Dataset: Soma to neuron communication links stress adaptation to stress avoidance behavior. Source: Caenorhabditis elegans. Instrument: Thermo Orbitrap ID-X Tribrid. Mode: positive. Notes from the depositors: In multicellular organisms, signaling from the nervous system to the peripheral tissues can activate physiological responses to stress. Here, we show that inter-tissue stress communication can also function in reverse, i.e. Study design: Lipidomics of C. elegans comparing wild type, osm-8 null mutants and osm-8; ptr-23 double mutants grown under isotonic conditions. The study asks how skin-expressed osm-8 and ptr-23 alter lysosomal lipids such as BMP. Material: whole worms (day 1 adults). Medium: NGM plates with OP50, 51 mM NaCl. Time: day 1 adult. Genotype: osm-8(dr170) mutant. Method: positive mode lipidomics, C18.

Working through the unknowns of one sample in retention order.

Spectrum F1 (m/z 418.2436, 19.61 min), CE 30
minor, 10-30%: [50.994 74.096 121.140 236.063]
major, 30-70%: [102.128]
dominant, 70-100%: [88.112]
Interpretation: Fragments with one fitting formula: 102.128 C6H16N+, 88.112 C5H14N+, 74.096 C4H12N+. Candidate ion formulas, none certain: C20H36NO8+, score 0.64. The spectrum may be mixed.

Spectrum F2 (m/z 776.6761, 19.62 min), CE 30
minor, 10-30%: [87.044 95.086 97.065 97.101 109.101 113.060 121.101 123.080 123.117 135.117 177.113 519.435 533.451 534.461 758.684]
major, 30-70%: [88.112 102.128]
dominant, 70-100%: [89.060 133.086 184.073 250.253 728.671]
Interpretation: Mass differences fit CH4S to 728.671. Fragments with one fitting formula: 135.117 C10H15+, 133.086 C6H13O3+, 123.117 C9H15+, 123.080 C8H11O+, 121.101 C9H13+, 113.060 C6H9O2+, 109.101 C8H13+, 102.128 C6H16N+, 97.101 C7H13+, 97.065 C6H9O+, 95.086 C7H11+, 89.060 C4H9O2+, 88.112 C5H14N+, 87.044 C4H7O2+. Often a marker: 133.086 (polyethylene glycol unit), 89.060 (polyethylene glycol unit); isomers are possible.

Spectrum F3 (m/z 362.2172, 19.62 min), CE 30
major, 30-70%: [99.897 290.959]
dominant, 70-100%: [88.112 97.065 [C6H9O+] 111.081 [C7H11O+]]
Interpretation: Best ion formula, uncertain: C17H32NO7+. Confidence 0.57.
